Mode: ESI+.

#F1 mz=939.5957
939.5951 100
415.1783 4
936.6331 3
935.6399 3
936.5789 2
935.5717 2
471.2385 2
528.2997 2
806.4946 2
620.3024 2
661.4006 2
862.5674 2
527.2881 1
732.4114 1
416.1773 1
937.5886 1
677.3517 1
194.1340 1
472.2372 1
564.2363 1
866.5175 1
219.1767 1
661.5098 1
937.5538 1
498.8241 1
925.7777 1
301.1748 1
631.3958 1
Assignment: Tentatively CC(C)(C)c1cc(CCC(=O)OCC(CO)(COC(=O)CCc2cc(C(C)(C)C)c(O)c(C(C)(C)C)c2)COC(=O)CCc2cc(C(C)(C)C)c(O)c(C(C)(C)C)c2)cc(C(C)(C)C)c1O or a related isomer (C56H84O10, [M+Na]+). This scan alone may not settle the call. Elutes at 10.8 min.
Chance of each structure for C56H84O10 [M+Na]+: 0.31 CC(C)(C)c1cc(CCC(=O)OCC(CO)(COC(=O)CCc2cc(C(C)(C)C)c(O)c(C(C)(C)C)c2)COC(=O)CCc2cc(C(C)(C)C)c(O)c(C(C)(C)C)c2)cc(C(C)(C)C)c1O | 0.05 COCC(COC(=O)CCc1cc(C(C)C)c(O)c(C(C)(C)C)c1)(COC(=O)CCc1cc(C(C)(C)C)c(O)c(C(C)(C)C)c1)COC(=O)CCc1cc(C(C)(C)C)c(O)c(C(C)(C)C)c1 | 0.64 none of these
Assigned peaks: 219.1767: C15H23O+ | 301.1748: C17H26NaO3+ | 415.1783: C23H27O7+ | 939.5951: C56H84NaO10+ precursor

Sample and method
Organism: Cyanobacteria
MS platform: maXis
Preparation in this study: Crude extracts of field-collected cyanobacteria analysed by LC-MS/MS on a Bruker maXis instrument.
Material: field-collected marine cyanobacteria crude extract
Method: maXis LC-MS/MS
Project: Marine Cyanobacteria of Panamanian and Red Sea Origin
Keywords: cyanobacteria
Accession: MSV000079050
